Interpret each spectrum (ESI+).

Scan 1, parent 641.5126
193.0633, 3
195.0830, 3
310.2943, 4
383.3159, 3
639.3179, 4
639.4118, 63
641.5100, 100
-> Best ion formula, uncertain: C39H70NaO5+. A better scan would help confirm this. RT 8.7 min.

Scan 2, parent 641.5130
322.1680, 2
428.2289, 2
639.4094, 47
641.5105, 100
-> Best ion formula, uncertain: C39H70NaO5+. A better scan would help confirm this. RT 8.8 min.

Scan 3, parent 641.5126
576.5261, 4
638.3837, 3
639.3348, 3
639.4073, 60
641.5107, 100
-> Best ion formula, uncertain: C39H70NaO5+. A better scan would help confirm this. RT 8.8 min.

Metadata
Source: Ramaria sandaracina var. sandaracina
Instrument: impact HD
Sample metadata: setting: wild collected, mushroom festival, rural; extract: methanol; material: mushroom fruiting body tissue
Study: Mount Pisgah Mushrooms 2019 Samples
